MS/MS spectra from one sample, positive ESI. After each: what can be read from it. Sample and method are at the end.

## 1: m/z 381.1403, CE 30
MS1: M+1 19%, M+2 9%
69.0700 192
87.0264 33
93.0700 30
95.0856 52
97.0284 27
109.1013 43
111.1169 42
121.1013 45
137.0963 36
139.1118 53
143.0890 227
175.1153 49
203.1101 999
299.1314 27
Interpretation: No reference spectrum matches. Candidate ion formulas, none certain: C16H29O6S2+ 0.29. Low-mass fragments fit 139.1118 C9H15O+, 95.0856 C7H11+, 69.0700 C5H9+. Retention 6.6 min.

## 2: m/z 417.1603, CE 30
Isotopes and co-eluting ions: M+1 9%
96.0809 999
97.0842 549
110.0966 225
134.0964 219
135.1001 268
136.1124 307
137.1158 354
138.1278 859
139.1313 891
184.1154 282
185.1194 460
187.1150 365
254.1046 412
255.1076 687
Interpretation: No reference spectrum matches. No formula scored well. Neutral losses: C6H10O5 to 255.1076. Low-mass fragments fit 138.1278 C9H16N+, 136.1124 C9H14N+, 134.0964 C9H12N+, 110.0966 C7H12N+, 96.0809 C6H10N+. Retention 6.6 min.

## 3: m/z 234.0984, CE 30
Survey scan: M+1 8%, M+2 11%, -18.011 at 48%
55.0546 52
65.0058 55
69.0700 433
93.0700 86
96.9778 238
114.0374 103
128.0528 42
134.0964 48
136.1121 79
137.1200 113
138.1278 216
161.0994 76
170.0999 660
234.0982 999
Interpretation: [M+H]+ of C10H19NOS2; best candidate, uncertain: 1-isothiocyanato-8-methanesulfinyloctane, C[S+]([O-])CCCCCCCCN=C=S. Confidence 0.64. Retention 6.6 min.
Ranked candidates for C10H19NOS2 [M+H]+: 1-isothiocyanato-8-methanesulfinyloctane, C[S+]([O-])CCCCCCCCN=C=S 64% | none of these 36%
Peak assignments: 55.0546 = C4H7+ | 65.0058 = CH5OS+ | 69.0700 = C5H9+ | 93.0700 = C7H9+ | 96.9778 = CH5OS2+ | 114.0374 = C5H8NS+ | 128.0528 = C6H10NS+ | 134.0964 = C9H12N+ | 136.1121 = C9H14N+ loss of CH6OS2 | 138.1278 = C9H16N+ loss of CH4OS2 | 161.0994 = C8H17OS+ loss of C2H3NS | 170.0999 = C9H16NS+ loss of CH4OS | 234.0982 = C10H20NOS2+ (precursor)

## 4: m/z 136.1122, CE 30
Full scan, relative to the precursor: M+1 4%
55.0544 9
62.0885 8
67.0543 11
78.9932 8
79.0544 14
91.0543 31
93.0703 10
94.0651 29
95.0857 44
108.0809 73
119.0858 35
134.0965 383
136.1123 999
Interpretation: Ion formula C9H14N+; adduct and structure open. Retention 6.6 min.

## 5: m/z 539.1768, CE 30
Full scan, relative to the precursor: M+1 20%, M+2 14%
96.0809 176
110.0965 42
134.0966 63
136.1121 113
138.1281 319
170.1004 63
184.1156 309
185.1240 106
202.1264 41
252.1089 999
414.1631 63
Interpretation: Best ion formula, uncertain: C18H39N2O10S3+. Confidence 0.58. Retention 6.6 min.
Ranked candidates for C18H35NO10S3 [M+NH4]+: Glucocamelinin, C[S+]([O-])CCCCCCCCCCC(=NOS(=O)(=O)O)SC1OC(CO)C(O)C(O)C1O 43% | none of these 57%
Peak assignments: 96.0809 = C6H10N+ | 110.0965 = C7H12N+ | 134.0966 = C9H12N+ | 136.1121 = C9H14N+ | 138.1281 = C9H16N+ | 170.1004 = C9H16NS+ | 184.1156 = C10H18NS+ | 202.1264 = C10H20NOS+ | 414.1631 = C16H32NO7S2+

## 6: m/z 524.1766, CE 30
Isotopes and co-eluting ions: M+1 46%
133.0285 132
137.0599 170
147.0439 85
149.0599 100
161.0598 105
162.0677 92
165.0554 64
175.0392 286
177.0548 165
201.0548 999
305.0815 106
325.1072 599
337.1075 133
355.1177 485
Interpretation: [M+NH4]+ of C24H26O12; best candidate, uncertain: Feruloylmalate(4-O-8)Coniferyl alcohol-2, COc1cc(C(O)C(CO)Oc2ccc(C=CC(=O)OC(CC(=O)O)C(=O)O)cc2OC)ccc1O. Confidence 0.61. Retention 6.6 min.
Ranked candidates for C24H26O12 [M+NH4]+: Feruloylmalate(4-O-8)Coniferyl alcohol-2, COc1cc(C(O)C(CO)Oc2ccc(C=CC(=O)OC(CC(=O)O)C(=O)O)cc2OC)ccc1O 61% | none of these 39%
Peak assignments: 133.0285 = C8H5O2+ | 137.0599 = C8H9O2+ | 147.0439 = C9H7O2+ | 149.0599 = C9H9O2+ | 161.0598 = C10H9O2+ | 165.0554 = C9H9O3+ | 175.0392 = C10H7O3+ | 177.0548 = C10H9O3+ | 201.0548 = C12H9O3+ | 325.1072 = C19H17O5+ | 355.1177 = C20H19O6+

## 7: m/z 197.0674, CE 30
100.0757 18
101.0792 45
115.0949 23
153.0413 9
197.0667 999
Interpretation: Ion formula C6H14NO4S+; adduct and structure open. The selected precursor is its M+1 isotope peak. Retention 6.6 min.

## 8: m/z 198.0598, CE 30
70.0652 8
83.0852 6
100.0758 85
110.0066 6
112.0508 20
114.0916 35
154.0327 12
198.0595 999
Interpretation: Likely 2-morpholin-4-ylethanesulfonyl fluoride, O=S(=O)(F)CCN1CCOCC1 (C6H12FNO3S, [M+H]+). Confidence 0.74. The spectrum may be mixed. Retention 6.6 min.
Ranked candidates for C6H12FNO3S [M+H]+: 2-morpholin-4-ylethanesulfonyl fluoride, O=S(=O)(F)CCN1CCOCC1 74% | none of these 26%
Peak assignments: 70.0652 = C4H8N+ | 83.0852 = C6H11+ | 100.0758 = C5H10NO+ methylene-morpholinium | 114.0916 = C6H12NO+ (piece *CCN1CCOCC1) | 154.0327 = C4H9FNO2S+ loss of C2H4O | 198.0595 = C6H13FNO3S+ (precursor)

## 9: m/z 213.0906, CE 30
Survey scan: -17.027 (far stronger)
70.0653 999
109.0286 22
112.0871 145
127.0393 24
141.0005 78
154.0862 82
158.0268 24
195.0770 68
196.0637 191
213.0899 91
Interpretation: Best ion formula, uncertain: C6H17N2O4S+. A better scan would help confirm this. Confidence 0.83. Retention 6.6 min.
Ranked candidates: MES, O=S(=O)(O)CCN1CCOCC1 as [M+NH4]+ 26% | NCCC(O)CNCCS(=O)(=O)O as [M+H]+ (in silico) 3% | NCCCNCC(O)CS(=O)(=O)O as [M+H]+ (in silico) 3% | none of these 68%
Peak assignments: 70.0653 = C4H8N+ | 196.0637 = C6H14NO4S+ loss of NH3 | 213.0899 = C6H17N2O4S+ (precursor)

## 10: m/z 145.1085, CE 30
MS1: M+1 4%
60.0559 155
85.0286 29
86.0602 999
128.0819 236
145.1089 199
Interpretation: Likely 4-guanidinobutanamide, NC(=O)CCCN=C(N)N (C5H12N4O, [M+H]+). Confidence 0.82. Retention 6.6 min.
Ranked candidates for C5H12N4O [M+H]+: 4-guanidinobutanamide, NC(=O)CCCN=C(N)N 82% | none of these 18%
Peak assignments: 86.0602 = C4H8NO+ (piece *CCCC(N)=O) | 128.0819 = C5H10N3O+ loss of NH3 | 145.1089 = C5H13N4O+ (precursor)

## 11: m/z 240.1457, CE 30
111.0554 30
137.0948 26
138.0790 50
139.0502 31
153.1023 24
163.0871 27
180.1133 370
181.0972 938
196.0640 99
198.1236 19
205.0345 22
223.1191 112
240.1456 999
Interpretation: C10H18N5O2+; most likely C10H17N5O2 as [M+H]+. No structure assigned. Confidence 0.86. The spectrum may be mixed. Retention 6.7 min.
Peak assignments: 180.1133 = C9H14N3O+ loss of CH4N2O | 181.0972 = C9H13N2O2+ loss of CH5N3 | 223.1191 = C10H15N4O2+ loss of NH3 | 240.1456 = C10H18N5O2+ (precursor)

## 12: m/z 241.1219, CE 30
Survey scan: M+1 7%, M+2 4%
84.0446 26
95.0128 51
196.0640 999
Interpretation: Ion formula C8H21N2O4S+; adduct and structure open. A better scan would help confirm this. Confidence 0.92. Retention 6.7 min.
Peak assignments: 95.0128 = C5H3O2+ | 196.0640 = C6H14NO4S+ loss of C2H7N

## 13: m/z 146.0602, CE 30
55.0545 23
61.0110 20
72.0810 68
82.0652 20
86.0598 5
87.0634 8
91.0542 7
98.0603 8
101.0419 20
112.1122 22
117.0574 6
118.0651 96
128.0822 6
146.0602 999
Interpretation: Ion formula C9H8NO+; adduct and structure open. The spectrum may be mixed. Retention 6.7 min.

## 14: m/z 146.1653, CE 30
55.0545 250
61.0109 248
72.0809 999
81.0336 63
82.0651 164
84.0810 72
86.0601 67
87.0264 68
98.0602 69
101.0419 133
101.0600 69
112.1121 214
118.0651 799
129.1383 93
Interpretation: Likely spermidine, NCCCCNCCCN or a close isomer (C7H19N3, [M+H]+). The spectrum may be mixed. Retention 6.7 min.

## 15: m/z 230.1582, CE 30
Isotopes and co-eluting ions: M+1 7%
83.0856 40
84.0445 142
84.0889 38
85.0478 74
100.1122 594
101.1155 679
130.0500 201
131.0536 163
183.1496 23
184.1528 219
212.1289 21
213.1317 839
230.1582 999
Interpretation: Ion formula C11H21N2O3+; adduct and structure open. The selected precursor is its M+1 isotope peak. Retention 6.7 min.

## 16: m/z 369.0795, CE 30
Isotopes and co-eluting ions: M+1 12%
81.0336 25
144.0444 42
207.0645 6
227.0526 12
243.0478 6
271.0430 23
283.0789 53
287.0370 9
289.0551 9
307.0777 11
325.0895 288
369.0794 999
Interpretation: C14H18NaO10+; most likely C14H18O10 as [M+Na]+. No structure assigned. Likely class: Organooxygen compounds. Confidence 0.83. Retention 6.7 min.
Ranked candidates for C14H18O10 [M+Na]+: O=C(O)CC(=O)OCC1OC(OCc2ccco2)C(O)C(O)C1O (in silico) 17% | none of these 83%
Peak assignments: 81.0336 = C5H5O+ | 227.0526 = C8H12NaO6+ | 271.0430 = C9H12NaO8+ loss of C5H6O2 | 283.0789 = C11H16NaO7+ loss of C3H2O3 | 325.0895 = C13H18NaO8+ loss of CO2 | 369.0794 = C14H18NaO10+ (precursor)

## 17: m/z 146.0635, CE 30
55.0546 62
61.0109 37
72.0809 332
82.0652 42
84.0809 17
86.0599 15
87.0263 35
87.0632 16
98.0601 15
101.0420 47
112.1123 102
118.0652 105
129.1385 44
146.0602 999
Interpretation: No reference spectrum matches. No formula scored well. Low-mass fragments fit 84.0809 C5H10N+, 82.0652 C5H8N+, 72.0809 C4H10N+, 55.0546 C4H7+. The spectrum may be mixed. Retention 6.7 min.

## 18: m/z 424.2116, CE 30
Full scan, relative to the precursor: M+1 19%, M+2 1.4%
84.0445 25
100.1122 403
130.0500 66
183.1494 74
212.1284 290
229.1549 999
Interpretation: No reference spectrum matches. Candidate ion formulas, none certain: C17H34N3O7S+ 0.23. Low-mass fragments fit 130.0500 C5H8NO3+, 100.1122 C6H14N+. Retention 6.7 min.

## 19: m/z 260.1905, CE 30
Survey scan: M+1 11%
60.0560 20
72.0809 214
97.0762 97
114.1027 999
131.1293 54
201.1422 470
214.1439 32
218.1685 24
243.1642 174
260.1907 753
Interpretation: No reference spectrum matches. Candidate ion formulas, none certain: C11H26N5S+ 0.49. Neutral losses: NH3 to 243.1642. Low-mass fragments fit 131.1293 C5H15N4+, 114.1027 C5H12N3+, 97.0762 C5H9N2+, 72.0809 C4H10N+. Retention 6.7 min.

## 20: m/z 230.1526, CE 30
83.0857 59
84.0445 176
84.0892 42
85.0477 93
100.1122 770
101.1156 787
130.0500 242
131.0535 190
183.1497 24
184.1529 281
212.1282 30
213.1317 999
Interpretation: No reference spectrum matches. No formula scored well. Low-mass fragments fit 100.1122 C6H14N+, 84.0445 C4H6NO+, 83.0857 C6H11+. The spectrum may be mixed. Retention 6.7 min.

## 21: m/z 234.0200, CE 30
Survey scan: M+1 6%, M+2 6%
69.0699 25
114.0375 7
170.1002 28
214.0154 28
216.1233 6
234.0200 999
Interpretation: Ion formula C6H13KNO4S+; adduct and structure open. This ion alone may not settle the call. Retention 6.7 min.

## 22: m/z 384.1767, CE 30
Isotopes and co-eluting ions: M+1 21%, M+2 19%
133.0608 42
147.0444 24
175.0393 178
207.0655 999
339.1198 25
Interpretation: Best ion formula, uncertain: C17H26N3O7+. Confidence 0.83. Retention 6.7 min.
Peak assignments: 133.0608 = C4H9N2O3+ | 175.0393 = C10H7O3+ | 207.0655 = C11H11O4+

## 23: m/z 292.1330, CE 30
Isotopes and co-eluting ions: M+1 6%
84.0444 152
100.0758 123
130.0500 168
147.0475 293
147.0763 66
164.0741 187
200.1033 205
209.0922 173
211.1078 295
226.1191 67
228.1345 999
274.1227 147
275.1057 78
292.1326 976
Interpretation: C11H22N3O4S+; most likely C11H21N3O4S as [M+H]+. No structure assigned. Likely class: Carboxylic acids and derivatives. Confidence 0.85. Retention 6.7 min.
Peak assignments: 84.0444 = C4H6NO+ | 100.0758 = C5H10NO+ | 130.0500 = C5H8NO3+ | 147.0475 = C6H11O2S+ | 147.0763 = C5H11N2O3+ | 164.0741 = C6H14NO2S+ | 200.1033 = C8H14N3O3+ loss of C3H8OS | 209.0922 = C10H13N2O3+ loss of CH9NOS | 211.1078 = C10H15N2O3+ loss of CH7NOS | 226.1191 = C10H16N3O3+ loss of CH6OS | 228.1345 = C10H18N3O3+ loss of CH4OS | 274.1227 = C11H20N3O3S+ loss of H2O | 275.1057 = C11H19N2O4S+ loss of NH3 | 292.1326 = C11H22N3O4S+ (precursor)

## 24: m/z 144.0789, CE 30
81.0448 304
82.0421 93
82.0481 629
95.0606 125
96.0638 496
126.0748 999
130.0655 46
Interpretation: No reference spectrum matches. No formula scored well. Low-mass fragments fit 95.0606 C5H7N2+. The spectrum may be mixed. Retention 6.7 min.

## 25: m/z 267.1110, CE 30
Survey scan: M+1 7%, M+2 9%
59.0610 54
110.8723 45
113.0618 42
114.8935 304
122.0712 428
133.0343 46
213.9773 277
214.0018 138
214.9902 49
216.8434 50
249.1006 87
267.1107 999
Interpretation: Ion formula C11H20KN2O3+; adduct and structure open. This ion alone may not settle the call. Retention 6.7 min.

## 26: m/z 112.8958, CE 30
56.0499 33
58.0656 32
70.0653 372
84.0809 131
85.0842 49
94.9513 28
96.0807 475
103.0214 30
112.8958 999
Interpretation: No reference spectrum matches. No formula scored well. Retention 6.7 min.

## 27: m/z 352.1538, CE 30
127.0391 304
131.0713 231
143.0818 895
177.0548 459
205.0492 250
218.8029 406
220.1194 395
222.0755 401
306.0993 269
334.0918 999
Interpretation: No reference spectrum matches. No formula scored well. Low-mass fragments fit 143.0818 C6H11N2O2+, 127.0391 C6H7O3+. Retention 6.7 min.

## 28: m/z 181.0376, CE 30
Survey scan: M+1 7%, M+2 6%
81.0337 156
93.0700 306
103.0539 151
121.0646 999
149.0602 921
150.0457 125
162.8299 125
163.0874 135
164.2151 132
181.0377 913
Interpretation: Ion formula C6H10KN2O2+; adduct and structure open. This ion alone may not settle the call. Retention 6.7 min.

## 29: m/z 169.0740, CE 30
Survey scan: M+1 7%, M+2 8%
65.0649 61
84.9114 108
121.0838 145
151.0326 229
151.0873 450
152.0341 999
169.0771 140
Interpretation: Ion formula C6H14KN2O+; adduct and structure open. This ion alone may not settle the call. Retention 6.7 min.

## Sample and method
Sample origin: Arabidopsis thaliana
Instrument: Thermo Q Exactive HF hybrid Orbitrap
Material: plant tissue
Method: HILIC amide, positive mode
Study: Arabidopsis Nit1 knockout metabolomics
